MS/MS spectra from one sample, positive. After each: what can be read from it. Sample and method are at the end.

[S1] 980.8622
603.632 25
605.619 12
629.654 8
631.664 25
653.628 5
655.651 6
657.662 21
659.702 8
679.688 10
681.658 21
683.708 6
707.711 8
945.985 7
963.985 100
Tentative composition C63H114NO6+. It comes off at 1724 s.

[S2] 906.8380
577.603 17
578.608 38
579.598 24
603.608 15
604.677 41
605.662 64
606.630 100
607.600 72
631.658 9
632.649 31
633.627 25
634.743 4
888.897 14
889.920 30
Composition C57H110NO6+; not identified further. The selected precursor is its M+2 isotope peak. It comes off at 1726 s.

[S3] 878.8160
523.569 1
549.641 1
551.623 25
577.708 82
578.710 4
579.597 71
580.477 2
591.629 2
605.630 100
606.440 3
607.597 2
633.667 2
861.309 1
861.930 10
Composition C55H108NO6+; not identified further. A better scan would help confirm this. It comes off at 1726 s.

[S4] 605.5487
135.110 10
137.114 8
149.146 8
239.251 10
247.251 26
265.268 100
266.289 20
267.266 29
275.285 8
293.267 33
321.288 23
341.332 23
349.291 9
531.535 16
Tentative composition C39H73O4+. It comes off at 1728 s.

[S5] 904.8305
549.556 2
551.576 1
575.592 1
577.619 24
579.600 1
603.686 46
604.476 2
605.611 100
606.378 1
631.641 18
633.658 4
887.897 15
Tentative composition C57H110NO6+. Estimated probability 0.73. It comes off at 1730 s.

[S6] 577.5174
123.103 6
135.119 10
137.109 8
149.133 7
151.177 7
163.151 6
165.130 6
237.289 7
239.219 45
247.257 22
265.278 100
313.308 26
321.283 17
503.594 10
Tentative composition C37H69O4+. It comes off at 1730 s.

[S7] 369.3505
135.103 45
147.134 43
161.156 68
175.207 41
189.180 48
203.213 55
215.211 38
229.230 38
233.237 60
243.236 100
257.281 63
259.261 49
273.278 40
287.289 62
Tentative composition C27H45+. A better scan would help confirm this. Some main peaks are unassigned, so the spectrum may be mixed. It comes off at 1731 s.

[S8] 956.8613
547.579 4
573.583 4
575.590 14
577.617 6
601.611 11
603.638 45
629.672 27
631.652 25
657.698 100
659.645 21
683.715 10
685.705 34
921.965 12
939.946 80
Tentative composition C61H114NO6+. It comes off at 1732 s.

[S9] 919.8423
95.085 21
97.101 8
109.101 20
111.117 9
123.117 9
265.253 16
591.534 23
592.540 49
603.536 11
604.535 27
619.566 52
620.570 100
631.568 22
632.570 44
Tentative composition C57H111N2O6+. This ion alone may not settle the call. Estimated probability 0.71. It comes off at 1732 s.

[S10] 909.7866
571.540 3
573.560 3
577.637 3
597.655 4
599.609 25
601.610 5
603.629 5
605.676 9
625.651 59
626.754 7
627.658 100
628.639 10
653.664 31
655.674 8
Composition C57H106NaO6+; not identified further. A better scan would help confirm this. It comes off at 1735 s.

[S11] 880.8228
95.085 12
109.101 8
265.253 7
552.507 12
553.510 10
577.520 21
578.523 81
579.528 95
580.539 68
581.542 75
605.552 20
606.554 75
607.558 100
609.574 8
Tentative composition C55H108NO6+. The selected precursor is its M+2 isotope peak. It comes off at 1736 s.

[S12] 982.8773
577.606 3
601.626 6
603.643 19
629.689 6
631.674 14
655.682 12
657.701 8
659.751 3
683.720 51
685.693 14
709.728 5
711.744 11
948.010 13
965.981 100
Tentative composition C63H116NO6+. A better scan would help confirm this. It comes off at 1737 s.

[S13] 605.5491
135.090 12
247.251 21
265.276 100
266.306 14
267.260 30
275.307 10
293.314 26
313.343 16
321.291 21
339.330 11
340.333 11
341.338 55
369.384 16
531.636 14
Tentative composition C39H73O4+. A better scan would help confirm this. It comes off at 1737 s.

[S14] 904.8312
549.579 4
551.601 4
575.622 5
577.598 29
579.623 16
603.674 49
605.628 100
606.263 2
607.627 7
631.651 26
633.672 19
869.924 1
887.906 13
Tentative composition C57H110NO6+. A better scan would help confirm this. It comes off at 1739 s.

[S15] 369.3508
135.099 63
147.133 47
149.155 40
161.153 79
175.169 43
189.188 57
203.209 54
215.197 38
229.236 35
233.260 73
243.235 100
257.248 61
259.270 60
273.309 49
Composition C27H45+; not identified further. A better scan would help confirm this. Some main peaks are unassigned, so the spectrum may be mixed. It comes off at 1739 s.

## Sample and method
Species: Homo sapiens
Acquired on: LTQ Orbitrap Velos
Extract: chloroform/methanol lipid phase (MPLEx)
Treatment: mock infection (no virus)
Material: hepatocarcinoma cell line cells
Time: 72 h
Method: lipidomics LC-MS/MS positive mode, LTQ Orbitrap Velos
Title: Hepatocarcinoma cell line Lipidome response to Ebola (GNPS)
